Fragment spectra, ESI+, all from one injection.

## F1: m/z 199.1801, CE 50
  74.0963 = 100 = C4H12N+ (C7H11NO lost)
  100.0755 = 30 = C5H10NO+ (C6H13N lost)
  72.0283 = 22
  44.9923 = 21
Interpretation: Likely formula C11H22N2O ([M+H]+, ion C11H23N2O+). Class: Organic carbonic acids and derivatives. (p = 0.87). tR 302 s.
Structure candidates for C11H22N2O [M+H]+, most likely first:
  3-cyclohexyl-1,1-diethylurea, CCN(CC)C(=O)NC1CCCCC1 (37%)
  none of these (63%)

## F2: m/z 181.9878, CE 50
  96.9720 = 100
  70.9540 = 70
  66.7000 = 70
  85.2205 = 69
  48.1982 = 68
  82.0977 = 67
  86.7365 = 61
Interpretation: Likely inorganic or metal-containing ion. A better scan would help confirm this. (p = 0.78). tR 302 s.

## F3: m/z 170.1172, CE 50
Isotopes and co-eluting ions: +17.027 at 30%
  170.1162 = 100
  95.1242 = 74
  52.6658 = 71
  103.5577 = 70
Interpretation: Ion formula probably C9H16NO2+. A better scan would help confirm this. tR 303 s.

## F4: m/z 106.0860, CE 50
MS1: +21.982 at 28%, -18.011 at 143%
  106.0862 = 100 = C4H12NO2+ precursor
  58.0651 = 81 = C3H8N+ (CH4O2 lost)
  52.0377 = 19
  72.9184 = 16
Interpretation: Likely formula C4H11NO2 ([M+H]+, ion C4H12NO2+). (p = 0.83). tR 303 s.
Structure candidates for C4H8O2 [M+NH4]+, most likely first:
  4-Hydroxy-2-butanone, CC(=O)CCO (14%)
  none of these (86%)

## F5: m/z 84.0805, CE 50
  42.0339 = 100 = C2H4N+ (C3H6 lost)
  60.0490 = 27
  43.0371 = 25
Interpretation: Ion formula probably C5H10N+. Possibly formed in the source. (p = 0.84). tR 303 s.

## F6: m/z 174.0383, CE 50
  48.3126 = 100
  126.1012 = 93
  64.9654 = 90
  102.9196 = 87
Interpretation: Composition C5H5N5NaO+; not identified further. This ion alone may not settle the call. Some main peaks are unassigned, so the spectrum may be mixed. The spectrum may be mixed. tR 303 s.

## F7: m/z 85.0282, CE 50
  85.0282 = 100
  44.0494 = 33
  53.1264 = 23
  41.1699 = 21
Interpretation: Composition C4H5O2+; not identified further. A better scan would help confirm this. The spectrum may be mixed. tR 303 s.

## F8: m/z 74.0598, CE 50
  46.0650 = 100 = C2H8N+ (CO lost)
  74.0599 = 63 = C3H8NO+ precursor
  57.0699 = 51
  56.0495 = 21 = C3H6N+ (H2O lost)
  50.6127 = 18
  57.4910 = 17
Interpretation: Likely formula C3H7NO ([M+H]+, ion C3H8NO+). (p = 0.98) The spectrum may be mixed. tR 303 s.
Structure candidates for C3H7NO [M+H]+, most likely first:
  Dimethylformamide, CN(C)C=O (49%)
  N-Methylacetamide, CNC(C)=O (11%)
  none of these (40%)

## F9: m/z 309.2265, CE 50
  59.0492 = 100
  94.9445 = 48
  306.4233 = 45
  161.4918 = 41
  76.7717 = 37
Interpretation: Composition C15H33O6+; not identified further. A better scan would help confirm this. Some main peaks are unassigned, so the spectrum may be mixed. The spectrum may be mixed. tR 303 s.

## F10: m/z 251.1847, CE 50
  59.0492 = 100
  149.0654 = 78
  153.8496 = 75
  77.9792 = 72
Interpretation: Ion formula probably C12H27O5+. Some main peaks are unassigned, so the spectrum may be mixed. tR 304 s.

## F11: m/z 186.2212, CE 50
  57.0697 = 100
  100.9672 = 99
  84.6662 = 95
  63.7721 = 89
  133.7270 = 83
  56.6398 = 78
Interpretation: Composition C12H28N+; not identified further. Some main peaks are unassigned, so the spectrum may be mixed. The spectrum may be mixed. tR 304 s.

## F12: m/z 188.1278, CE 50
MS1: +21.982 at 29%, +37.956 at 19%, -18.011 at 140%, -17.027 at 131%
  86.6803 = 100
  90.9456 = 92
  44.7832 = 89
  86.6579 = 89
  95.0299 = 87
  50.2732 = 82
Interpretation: Ion formula probably C9H18NO3+. A better scan would help confirm this. Some main peaks are unassigned, so the spectrum may be mixed. tR 304 s.

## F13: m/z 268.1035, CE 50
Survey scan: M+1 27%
  136.0618 = 100 = C5H6N5+ (C5H8O4 lost)
  58.5359 = 19
  72.7141 = 17
  51.7101 = 16
  125.9213 = 16
Interpretation: Ion formula probably C10H14N5O4+. A better scan would help confirm this. (p = 0.89). tR 304 s.
Structure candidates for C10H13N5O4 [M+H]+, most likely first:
  2-(hydroxymethyl)-5-(2-imino-1H-purin-9-yl)oxolane-3,4-diol, N=c1nc2c(c[nH]1)ncn2C1OC(CO)C(O)C1O (12%)
  Adenosine, Nc1ncnc2c1ncn2C1OC(CO)C(O)C1O (5%)
  2-(6-aminopurin-9-yl)oxane-3,4,5-triol, Nc1ncnc2c1ncn2C1OCC(O)C(O)C1O (3%)
  none of these (80%)

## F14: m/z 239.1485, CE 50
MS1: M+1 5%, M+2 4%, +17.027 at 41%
  89.0598 = 100 = C4H9O2+ (C6H14O4 lost)
  53.9324 = 31
  89.2423 = 28
  130.3815 = 24
Interpretation: Composition C10H23O6+; not identified further. A better scan would help confirm this. (p = 0.97). tR 305 s.
Structure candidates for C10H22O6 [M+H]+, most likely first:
  pentaethylene glycol, OCCOCCOCCOCCOCCO (41%)
  COCC(O)COCCOCCOCCO (3%)
  none of these (56%)

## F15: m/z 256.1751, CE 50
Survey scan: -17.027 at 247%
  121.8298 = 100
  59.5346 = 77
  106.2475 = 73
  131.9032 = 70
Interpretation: Composition C10H26NO6+; not identified further. This ion alone may not settle the call. Some main peaks are unassigned, so the spectrum may be mixed. tR 305 s.

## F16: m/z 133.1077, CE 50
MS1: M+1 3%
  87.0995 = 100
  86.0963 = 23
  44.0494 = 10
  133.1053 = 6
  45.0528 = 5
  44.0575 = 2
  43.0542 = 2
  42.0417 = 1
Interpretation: Fragments with one fitting formula: 86.0963 C5H12N+, 44.0494 C2H6N+. tR 305 s.

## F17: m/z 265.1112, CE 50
  122.0708 = 100 = C6H8N3+ (C6H9NOS lost)
  144.0479 = 22 = C6H10NOS+ (C6H7N3 lost)
  262.6805 = 20
  193.3142 = 20
  61.2435 = 17
  117.5378 = 16
  78.1131 = 15
  198.4881 = 15
  61.4615 = 15
Interpretation: Composition C12H17N4OS+; not identified further. Class: Diazines. (p = 0.99). tR 305 s.

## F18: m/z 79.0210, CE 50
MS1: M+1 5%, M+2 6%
  79.0211 = 100 = C2H7OS+ precursor
  63.9976 = 20
  61.0105 = 9 = C2H5S+ (H2O lost)
  42.0337 = 4
  44.5569 = 3
  63.6232 = 2
  77.1933 = 2
Interpretation: Likely Dimethyl sulfoxide, C[S+](C)[O-] (C2H6OS, [M+H]+). (p = 0.89). tR 305 s.
Structure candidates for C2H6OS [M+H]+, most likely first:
  Dimethyl sulfoxide, C[S+](C)[O-] (89%)
  none of these (11%)

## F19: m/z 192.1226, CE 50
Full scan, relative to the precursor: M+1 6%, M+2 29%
  192.1225 = 100 = C8H18NO4+ precursor
  60.0808 = 35 = C3H10N+ (C5H8O4 lost)
  45.0335 = 32 = C2H5O+ (C6H13NO3 lost)
  105.3966 = 18
  52.8285 = 16
  51.4558 = 15
Interpretation: Composition C8H18NO4+; not identified further. (p = 0.99). tR 305 s.

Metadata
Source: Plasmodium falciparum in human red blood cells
Instrument: Thermo Orbitrap Exploris 240
Sample: strain: PfD7-GFP; material: red blood cells; time: 8 h; health: infected; treatment: vehicle (DMSO); chromatography: HILIC; Atlantis Premier BEH Z-HILIC (100 x 2.1mm, 1.7um)
Study: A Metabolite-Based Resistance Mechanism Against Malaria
